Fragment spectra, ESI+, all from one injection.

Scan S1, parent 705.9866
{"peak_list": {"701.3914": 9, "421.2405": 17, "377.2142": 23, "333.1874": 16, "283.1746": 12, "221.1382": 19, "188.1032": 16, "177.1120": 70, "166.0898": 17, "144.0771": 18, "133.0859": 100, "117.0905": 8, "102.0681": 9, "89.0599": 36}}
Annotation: Low-mass fragments fit 89.0599 C4H9O2+. Observed at 483 s.

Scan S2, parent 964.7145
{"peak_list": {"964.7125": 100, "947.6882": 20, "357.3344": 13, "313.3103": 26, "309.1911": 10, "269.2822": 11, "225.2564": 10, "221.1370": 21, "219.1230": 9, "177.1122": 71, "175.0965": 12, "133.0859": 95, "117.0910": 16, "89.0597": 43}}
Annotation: Tentatively CCCCCCCCCCCCCCCCOCCOCCOCCOCCOCCOCCOCCOCCOCCOCCOCCOCCOCCOCCOCCOCCO or a related isomer (C48H98O17, [M+NH4]+). Confidence 0.51. Observed at 460 s.
Fragment ions: 964.7125 = C48H102NO17+ precursor; 947.6882 = C48H99O17+ (NH3 lost); 357.3344 = C22H45O3+; 313.3103 = C20H41O2+; 309.1911 = C14H29O7+; 225.2564 = C16H33+; 221.1370 = C10H21O5+; 219.1230 = C10H19O5+; 177.1122 = C8H17O4+; 175.0965 = C8H15O4+; 133.0859 = C6H13O3+; 117.0910 = C6H13O2+; 89.0597 = C4H9O2+
Possible structures for C48H98O17 [M+NH4]+ (probability): CCCCCCCCCCCCCCCCOCCOCCOCCOCCOCCOCCOCCOCCOCCOCCOCCOCCOCCOCCOCCOCCO 26%; none of these 74%

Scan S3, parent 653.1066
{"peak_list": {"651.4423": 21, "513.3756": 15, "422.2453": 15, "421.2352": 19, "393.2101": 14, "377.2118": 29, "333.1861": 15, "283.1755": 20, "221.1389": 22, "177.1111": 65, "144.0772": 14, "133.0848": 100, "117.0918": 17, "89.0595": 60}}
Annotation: Low-mass fragments fit 117.0918 C6H13O2+, 89.0595 C4H9O2+. Observed at 471 s.

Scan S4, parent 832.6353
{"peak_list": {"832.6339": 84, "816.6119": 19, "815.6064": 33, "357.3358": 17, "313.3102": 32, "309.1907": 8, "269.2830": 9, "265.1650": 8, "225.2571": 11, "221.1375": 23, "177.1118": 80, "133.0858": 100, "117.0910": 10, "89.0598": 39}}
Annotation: C42H90NO14+; most likely C42H86O14 as [M+NH4]+. No structure assigned. Confidence 0.82. Observed at 463 s.
Fragment ions: 832.6339 = C42H90NO14+ precursor; 815.6064 = C42H87O14+ (NH3 lost); 357.3358 = C22H45O3+; 313.3102 = C20H41O2+; 309.1907 = C14H29O7+; 269.2830 = C18H37O+; 265.1650 = C12H25O6+; 225.2571 = C16H33+; 221.1375 = C10H21O5+; 177.1118 = C8H17O4+; 133.0858 = C6H13O3+; 117.0910 = C6H13O2+; 89.0598 = C4H9O2+
Possible structures for C42H86O14 [M+NH4]+ (probability): CCCCCCCCCCCCCCCCOCCOCCOCCOCCOCCOCCOCCOCCOCCOCCOCCOCCOCCO 26%; none of these 74%

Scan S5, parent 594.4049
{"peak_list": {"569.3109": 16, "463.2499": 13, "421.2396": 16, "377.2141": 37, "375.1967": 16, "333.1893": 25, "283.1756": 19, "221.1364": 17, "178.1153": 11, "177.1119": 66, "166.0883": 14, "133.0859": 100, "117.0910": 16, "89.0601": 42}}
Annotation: Low-mass fragments fit 89.0601 C4H9O2+. Observed at 474 s.

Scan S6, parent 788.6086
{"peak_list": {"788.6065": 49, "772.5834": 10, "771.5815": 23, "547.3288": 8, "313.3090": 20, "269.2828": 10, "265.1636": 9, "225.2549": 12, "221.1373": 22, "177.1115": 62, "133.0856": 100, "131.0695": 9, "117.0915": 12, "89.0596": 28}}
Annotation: Tentatively CCCCCCCCCCCCCCCCOCCOCCOCCOCCOCCOCCOCCOCCOCCOCCOCCOCCO or a related isomer (C40H82O13, [M+NH4]+). Likely class: Organooxygen compounds. Confidence 0.53. Observed at 465 s.
Fragment ions: 788.6065 = C40H86NO13+ precursor; 771.5815 = C40H83O13+ (NH3 lost); 313.3090 = C20H41O2+; 269.2828 = C18H37O+; 265.1636 = C12H25O6+; 221.1373 = C10H21O5+; 177.1115 = C8H17O4+; 133.0856 = C6H13O3+; 131.0695 = C6H11O3+; 117.0915 = C6H13O2+; 89.0596 = C4H9O2+
Possible structures for C40H82O13 [M+NH4]+ (probability): CCCCCCCCCCCCCCCCOCCOCCOCCOCCOCCOCCOCCOCCOCCOCCOCCOCCO 53%; CCCCCCCCC(CCCCCC)COCCOCCOCCOCCOCCOCCOCCOCCOCCOCCOCCOCCO 4%; none of these 43%

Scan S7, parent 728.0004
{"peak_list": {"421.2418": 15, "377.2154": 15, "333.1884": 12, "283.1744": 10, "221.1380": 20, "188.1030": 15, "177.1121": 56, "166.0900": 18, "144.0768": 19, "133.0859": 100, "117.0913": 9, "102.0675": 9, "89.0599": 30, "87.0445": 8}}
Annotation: Low-mass fragments fit 89.0599 C4H9O2+, 87.0445 C4H7O2+. Observed at 482 s.

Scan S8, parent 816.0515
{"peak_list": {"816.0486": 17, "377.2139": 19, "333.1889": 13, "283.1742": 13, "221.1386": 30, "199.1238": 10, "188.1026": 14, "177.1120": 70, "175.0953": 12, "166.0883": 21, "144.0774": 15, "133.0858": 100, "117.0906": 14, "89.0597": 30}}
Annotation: Low-mass fragments fit 89.0597 C4H9O2+. Observed at 478 s.

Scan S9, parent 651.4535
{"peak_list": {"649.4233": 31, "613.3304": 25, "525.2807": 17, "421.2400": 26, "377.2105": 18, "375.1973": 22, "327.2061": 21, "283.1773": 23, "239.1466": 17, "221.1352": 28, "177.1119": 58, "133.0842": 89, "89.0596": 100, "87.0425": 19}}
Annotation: Low-mass fragments fit 89.0596 C4H9O2+. Observed at 471 s.

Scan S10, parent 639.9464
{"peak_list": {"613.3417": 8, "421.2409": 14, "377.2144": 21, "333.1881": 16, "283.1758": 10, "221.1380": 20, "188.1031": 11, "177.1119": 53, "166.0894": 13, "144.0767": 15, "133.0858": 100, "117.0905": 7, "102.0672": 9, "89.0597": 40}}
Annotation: Low-mass fragments fit 89.0597 C4H9O2+. Observed at 486 s.

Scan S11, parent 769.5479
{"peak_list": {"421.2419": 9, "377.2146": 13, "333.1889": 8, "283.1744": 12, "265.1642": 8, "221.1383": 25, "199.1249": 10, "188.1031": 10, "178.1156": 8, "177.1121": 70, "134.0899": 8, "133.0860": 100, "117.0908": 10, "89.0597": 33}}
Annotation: Low-mass fragments fit 89.0597 C4H9O2+. Observed at 479 s.

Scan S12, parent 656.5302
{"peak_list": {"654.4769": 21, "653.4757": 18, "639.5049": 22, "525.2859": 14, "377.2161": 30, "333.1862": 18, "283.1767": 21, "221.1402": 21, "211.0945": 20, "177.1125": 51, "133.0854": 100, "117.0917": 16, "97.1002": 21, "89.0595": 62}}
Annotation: Ion formula probably C34H74NO10+. Confidence 0.75. Observed at 470 s.
Fragment ions: 639.5049 = C34H71O10+ (NH3 lost); 283.1767 = C12H27O7+; 117.0917 = C6H13O2+; 97.1002 = C7H13+

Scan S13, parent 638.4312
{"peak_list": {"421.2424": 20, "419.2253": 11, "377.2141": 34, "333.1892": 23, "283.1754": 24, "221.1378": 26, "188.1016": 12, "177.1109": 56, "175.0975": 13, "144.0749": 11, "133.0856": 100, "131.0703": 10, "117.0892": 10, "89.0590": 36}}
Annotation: Low-mass fragments fit 89.0590 C4H9O2+. Observed at 471 s.

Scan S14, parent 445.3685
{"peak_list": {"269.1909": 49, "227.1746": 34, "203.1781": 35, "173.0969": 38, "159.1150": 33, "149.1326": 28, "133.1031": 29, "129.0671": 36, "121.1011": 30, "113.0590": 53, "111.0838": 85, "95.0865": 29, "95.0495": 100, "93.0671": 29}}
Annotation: Ion formula probably C29H49O3+. Some main peaks are unassigned, so the spectrum may be mixed. Observed at 466 s.

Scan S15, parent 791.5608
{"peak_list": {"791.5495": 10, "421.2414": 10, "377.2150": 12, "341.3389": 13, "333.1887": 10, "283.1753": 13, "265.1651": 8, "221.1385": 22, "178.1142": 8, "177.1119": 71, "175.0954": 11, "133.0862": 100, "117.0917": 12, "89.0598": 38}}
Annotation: Low-mass fragments fit 117.0917 C6H13O2+, 89.0598 C4H9O2+. Observed at 479 s.

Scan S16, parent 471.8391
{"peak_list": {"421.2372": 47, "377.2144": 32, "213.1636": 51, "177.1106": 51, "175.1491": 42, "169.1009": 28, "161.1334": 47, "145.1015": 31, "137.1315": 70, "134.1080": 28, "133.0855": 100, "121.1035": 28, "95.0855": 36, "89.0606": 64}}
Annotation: Low-mass fragments fit 169.1009 C13H13+, 161.1334 C12H17+, 145.1015 C11H13+, 95.0855 C7H11+, 89.0606 C4H9O2+. Observed at 462 s.

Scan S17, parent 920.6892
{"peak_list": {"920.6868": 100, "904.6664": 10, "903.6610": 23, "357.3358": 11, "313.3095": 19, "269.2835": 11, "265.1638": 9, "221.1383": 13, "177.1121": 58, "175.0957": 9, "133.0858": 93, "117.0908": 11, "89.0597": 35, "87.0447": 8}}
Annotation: C46H98NO16+; most likely C46H94O16 as [M+NH4]+. No structure assigned. Confidence 0.83. Observed at 461 s.
Fragment ions: 920.6868 = C46H98NO16+ precursor; 903.6610 = C46H95O16+ (NH3 lost); 357.3358 = C22H45O3+; 313.3095 = C20H41O2+; 269.2835 = C18H37O+; 265.1638 = C12H25O6+; 221.1383 = C10H21O5+; 177.1121 = C8H17O4+; 175.0957 = C8H15O4+; 133.0858 = C6H13O3+; 117.0908 = C6H13O2+; 89.0597 = C4H9O2+; 87.0447 = C4H7O2+
Possible structures for C46H94O16 [M+NH4]+ (probability): CCCCCCCCCCCCCCCCOCCOCCOCCOCCOCCOCCOCCOCCOCCOCCOCCOCCOCCOCCOCCO 22%; none of these 78%

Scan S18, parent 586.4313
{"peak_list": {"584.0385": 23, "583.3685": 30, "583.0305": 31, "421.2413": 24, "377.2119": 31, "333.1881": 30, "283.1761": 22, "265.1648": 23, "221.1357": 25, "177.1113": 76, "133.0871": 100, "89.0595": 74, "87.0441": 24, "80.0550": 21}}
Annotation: Ion formula probably C32H60NO8+. Observed at 474 s.

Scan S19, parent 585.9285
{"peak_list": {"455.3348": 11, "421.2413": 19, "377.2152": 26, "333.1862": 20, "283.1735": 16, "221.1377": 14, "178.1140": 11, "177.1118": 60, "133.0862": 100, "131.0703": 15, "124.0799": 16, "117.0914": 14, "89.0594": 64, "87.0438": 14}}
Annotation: Low-mass fragments fit 117.0914 C6H13O2+, 89.0594 C4H9O2+, 87.0438 C4H7O2+. Observed at 488 s.

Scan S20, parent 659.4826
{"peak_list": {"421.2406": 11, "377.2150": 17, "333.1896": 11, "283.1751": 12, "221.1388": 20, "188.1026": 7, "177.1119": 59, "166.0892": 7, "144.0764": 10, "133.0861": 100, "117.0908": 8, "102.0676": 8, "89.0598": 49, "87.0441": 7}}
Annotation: Low-mass fragments fit 144.0764 C5H10N3O2+, 89.0598 C4H9O2+, 87.0441 C4H7O2+. Observed at 485 s.

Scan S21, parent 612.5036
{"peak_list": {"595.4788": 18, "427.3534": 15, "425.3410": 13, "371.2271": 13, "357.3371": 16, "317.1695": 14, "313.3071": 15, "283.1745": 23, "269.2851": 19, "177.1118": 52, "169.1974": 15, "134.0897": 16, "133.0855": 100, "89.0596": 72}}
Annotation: Tentatively CCCCCCCCCCCCCCCCOCCOCCOCCOCCOCCOCCOCCOCCO or a related isomer (C32H66O9, [M+NH4]+). Likely class: Organooxygen compounds. Confidence 0.68. Observed at 470 s.
Fragment ions: 595.4788 = C32H67O9+ (NH3 lost); 371.2271 = C16H35O9+; 283.1745 = C12H27O7+; 269.2851 = C18H37O+
Possible structures for C32H66O9 [M+NH4]+ (probability): CCCCCCCCCCCCCCCCOCCOCCOCCOCCOCCOCCOCCOCCO 68%; none of these 32%

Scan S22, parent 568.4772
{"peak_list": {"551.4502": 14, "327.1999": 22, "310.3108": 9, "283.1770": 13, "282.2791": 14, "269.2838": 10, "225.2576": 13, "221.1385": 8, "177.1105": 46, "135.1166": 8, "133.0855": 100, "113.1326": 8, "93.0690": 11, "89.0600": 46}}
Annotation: Ion formula probably C30H66NO8+. Confidence 0.68. Observed at 471 s.
Fragment ions: 551.4502 = C30H63O8+ (NH3 lost); 327.1999 = C14H31O8+; 310.3108 = C20H40NO+; 283.1770 = C12H27O7+; 282.2791 = C18H36NO+; 269.2838 = C18H37O+; 225.2576 = C16H33+; 135.1166 = C10H15+; 113.1326 = C8H17+; 93.0690 = C7H9+
Possible structures for C30H62O8 [M+NH4]+ (probability): CCCCCCCCCCCCCCCCOCCOCCOCCOCCOCCOCCOCCO 43%; none of these 57%

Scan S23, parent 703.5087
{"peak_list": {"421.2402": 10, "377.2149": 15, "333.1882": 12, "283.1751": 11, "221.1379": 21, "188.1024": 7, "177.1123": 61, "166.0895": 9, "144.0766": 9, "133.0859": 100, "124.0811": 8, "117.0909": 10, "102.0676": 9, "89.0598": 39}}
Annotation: Low-mass fragments fit 89.0598 C4H9O2+. Observed at 482 s.

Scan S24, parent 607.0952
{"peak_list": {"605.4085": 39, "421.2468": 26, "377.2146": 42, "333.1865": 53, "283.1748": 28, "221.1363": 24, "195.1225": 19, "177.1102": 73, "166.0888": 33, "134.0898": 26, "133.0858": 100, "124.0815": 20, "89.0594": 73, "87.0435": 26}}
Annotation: Low-mass fragments fit 89.0594 C4H9O2+, 87.0435 C4H7O2+. Observed at 475 s.

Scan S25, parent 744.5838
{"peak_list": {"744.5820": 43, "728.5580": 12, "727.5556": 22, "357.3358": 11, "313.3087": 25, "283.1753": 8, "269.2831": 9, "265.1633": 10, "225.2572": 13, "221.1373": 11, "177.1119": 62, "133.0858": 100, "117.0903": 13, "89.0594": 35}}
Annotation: C38H82NO12+; most likely C38H78O12 as [M+NH4]+. No structure assigned. Likely class: Organooxygen compounds. Confidence 0.88. Observed at 466 s.
Fragment ions: 744.5820 = C38H82NO12+ precursor; 727.5556 = C38H79O12+ (NH3 lost); 357.3358 = C22H45O3+; 313.3087 = C20H41O2+; 283.1753 = C12H27O7+; 269.2831 = C18H37O+; 265.1633 = C12H25O6+; 225.2572 = C16H33+; 221.1373 = C10H21O5+; 177.1119 = C8H17O4+; 133.0858 = C6H13O3+; 117.0903 = C6H13O2+; 89.0594 = C4H9O2+
Possible structures for C38H78O12 [M+NH4]+ (probability): CCCCCCCCCCCCCCCCOCCOCCOCCOCCOCCOCCOCCOCCOCCOCCOCCO 49%; none of these 51%

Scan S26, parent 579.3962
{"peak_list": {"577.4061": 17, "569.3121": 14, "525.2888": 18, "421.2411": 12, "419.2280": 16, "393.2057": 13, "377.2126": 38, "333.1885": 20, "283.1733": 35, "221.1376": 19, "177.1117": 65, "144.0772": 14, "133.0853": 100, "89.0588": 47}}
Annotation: Low-mass fragments fit 89.0588 C4H9O2+. Observed at 476 s.

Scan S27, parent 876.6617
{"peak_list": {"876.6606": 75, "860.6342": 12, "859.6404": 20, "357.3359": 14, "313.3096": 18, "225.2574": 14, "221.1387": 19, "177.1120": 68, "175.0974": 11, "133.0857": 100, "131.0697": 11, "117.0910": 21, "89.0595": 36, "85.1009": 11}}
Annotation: Tentatively CCCCCCCCCCCCCCCCOCCOCCOCCOCCOCCOCCOCCOCCOCCOCCOCCOCCOCCOCCO or a related isomer (C44H90O15, [M+NH4]+). Confidence 0.51. Observed at 463 s.
Fragment ions: 876.6606 = C44H94NO15+ precursor; 860.6342 = C43H90NO15+ (CH4 lost); 859.6404 = C44H91O15+ (NH3 lost); 357.3359 = C22H45O3+; 313.3096 = C20H41O2+; 225.2574 = C16H33+; 221.1387 = C10H21O5+; 177.1120 = C8H17O4+; 175.0974 = C8H15O4+; 133.0857 = C6H13O3+; 131.0697 = C6H11O3+; 117.0910 = C6H13O2+; 89.0595 = C4H9O2+; 85.1009 = C6H13+
Possible structures for C44H90O15 [M+NH4]+ (probability): CCCCCCCCCCCCCCCCOCCOCCOCCOCCOCCOCCOCCOCCOCCOCCOCCOCCOCCOCCO 33%; none of these 67%

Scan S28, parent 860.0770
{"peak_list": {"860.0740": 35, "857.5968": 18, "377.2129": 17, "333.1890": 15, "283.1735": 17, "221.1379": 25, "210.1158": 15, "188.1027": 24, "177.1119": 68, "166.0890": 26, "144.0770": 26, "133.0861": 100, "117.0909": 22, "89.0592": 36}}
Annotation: Low-mass fragments fit 89.0592 C4H9O2+. Observed at 476 s.

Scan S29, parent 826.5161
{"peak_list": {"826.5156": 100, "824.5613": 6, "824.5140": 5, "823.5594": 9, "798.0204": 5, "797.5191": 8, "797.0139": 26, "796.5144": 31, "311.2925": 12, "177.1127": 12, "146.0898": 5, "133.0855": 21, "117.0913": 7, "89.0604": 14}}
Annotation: Low-mass fragments fit 117.0913 C6H13O2+, 89.0604 C4H9O2+. Observed at 477 s.

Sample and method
Organism: Homo sapiens
Instrument: maXis
Study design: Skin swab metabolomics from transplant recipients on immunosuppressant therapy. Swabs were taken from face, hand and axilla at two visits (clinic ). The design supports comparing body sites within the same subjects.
This injection: method: reverse phase C18, ESI positive, maXis Impact HD; side: Right; treatment: immunosuppressant therapy after organ transplant; material: hand skin swab; time: lab visit; clinical group: transplant recipients, chronic illness; extract: methanol 100%
Title: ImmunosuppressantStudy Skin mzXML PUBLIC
